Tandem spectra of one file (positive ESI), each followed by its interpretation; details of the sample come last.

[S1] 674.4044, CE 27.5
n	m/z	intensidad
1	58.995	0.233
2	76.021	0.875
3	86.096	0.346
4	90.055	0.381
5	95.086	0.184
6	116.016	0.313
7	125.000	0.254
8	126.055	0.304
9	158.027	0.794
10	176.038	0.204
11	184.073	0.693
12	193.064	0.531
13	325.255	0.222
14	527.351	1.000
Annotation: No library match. No confident formula. By mass alone: 126.055 C6H8NO2+, 95.086 C7H11+, 90.055 C3H8NO2+, 86.096 C5H12N+.

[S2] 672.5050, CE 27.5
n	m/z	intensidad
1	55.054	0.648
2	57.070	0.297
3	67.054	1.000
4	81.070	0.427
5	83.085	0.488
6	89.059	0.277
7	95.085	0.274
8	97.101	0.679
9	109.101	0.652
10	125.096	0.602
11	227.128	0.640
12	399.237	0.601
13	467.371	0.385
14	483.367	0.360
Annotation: Best ion formula, uncertain: C37H70NO9+.
Peaks: 55.054 C4H7+; 57.070 C4H9+; 67.054 C5H7+; 81.070 C6H9+; 83.085 C6H11+; 95.085 C7H11+; 97.101 C7H13+; 109.101 C8H13+; 125.096 C8H13O+; 227.128 C12H19O4+; 399.237 C21H35O7+; 467.371 C28H51O5+; 483.367 C28H51O6+

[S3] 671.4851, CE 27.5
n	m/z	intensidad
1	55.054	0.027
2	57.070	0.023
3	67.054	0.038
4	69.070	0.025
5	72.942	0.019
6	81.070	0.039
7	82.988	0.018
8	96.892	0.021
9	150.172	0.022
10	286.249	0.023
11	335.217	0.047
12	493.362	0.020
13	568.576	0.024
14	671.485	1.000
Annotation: Best ion formula, uncertain: C39H68NaO7+. The call may need more than this one scan.
Peaks: 55.054 C4H7+; 57.070 C4H9+; 67.054 C5H7+; 69.070 C5H9+; 81.070 C6H9+; 671.485 C39H68NaO7+ precursor

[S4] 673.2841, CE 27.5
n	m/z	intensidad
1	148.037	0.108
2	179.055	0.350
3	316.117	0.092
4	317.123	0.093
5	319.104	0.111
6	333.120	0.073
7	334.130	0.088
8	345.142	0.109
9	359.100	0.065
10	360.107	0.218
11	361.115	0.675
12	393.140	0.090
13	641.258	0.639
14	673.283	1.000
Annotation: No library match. No confident formula. Mass differences fit CH4O to 641.258.

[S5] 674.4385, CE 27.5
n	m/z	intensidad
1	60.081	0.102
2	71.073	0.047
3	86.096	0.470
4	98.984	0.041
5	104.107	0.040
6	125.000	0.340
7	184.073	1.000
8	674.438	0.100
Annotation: Best ion formula, uncertain: C35H65NO9P+. Likely class: Glycerophospholipids.
Peaks: 60.081 C3H10N+; 86.096 C5H12N+; 98.984 H4O4P+; 104.107 C5H14NO+; 125.000 C2H6O4P+; 184.073 C5H15NO4P+; 674.438 C35H65NO9P+ precursor

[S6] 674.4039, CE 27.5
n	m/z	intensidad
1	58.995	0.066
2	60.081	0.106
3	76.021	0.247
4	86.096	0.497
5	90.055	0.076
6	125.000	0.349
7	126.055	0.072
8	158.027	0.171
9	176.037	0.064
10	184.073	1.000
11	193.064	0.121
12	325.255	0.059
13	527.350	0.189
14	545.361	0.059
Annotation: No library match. No confident formula. By mass alone: 126.055 C6H8NO2+, 90.055 C3H8NO2+, 86.096 C5H12N+, 60.081 C3H10N+.

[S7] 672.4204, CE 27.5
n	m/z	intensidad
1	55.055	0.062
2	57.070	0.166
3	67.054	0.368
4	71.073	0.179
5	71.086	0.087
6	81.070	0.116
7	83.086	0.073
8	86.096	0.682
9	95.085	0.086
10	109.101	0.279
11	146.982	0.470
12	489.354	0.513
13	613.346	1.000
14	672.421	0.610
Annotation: A weak lead: PC 25:1;O, C33H64NO9P, [M+Na]+.
Peaks: 55.055 C4H7+; 57.070 C4H9+; 67.054 C5H7+; 71.086 C5H11+; 81.070 C6H9+; 83.086 C6H11+; 86.096 C5H12N+; 95.085 C7H11+; 109.101 C8H13+; 146.982 C2H5NaO4P+; 489.354 C28H50NaO5+; 613.346 C30H55NaO9P+; 672.421 C33H64NNaO9P+ precursor

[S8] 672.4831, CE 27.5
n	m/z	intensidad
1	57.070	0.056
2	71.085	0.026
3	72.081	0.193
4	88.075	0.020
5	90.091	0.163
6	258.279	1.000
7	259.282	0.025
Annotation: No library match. Formula candidates: C40H66NO7+, score 0.82. If right, neutral C40H65NO7, [M+H]+. Assuming C40H66NO7+: peaks explained: 258.279 C16H36NO+, 90.091 C4H12NO+, 72.081 C4H10N+, 57.070 C4H9+.

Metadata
Species named by the depositors: Glycine max
Instrument: Q Exactive
Title: Reference metabolome of Glycine max, several tissues, redundant spectra removed
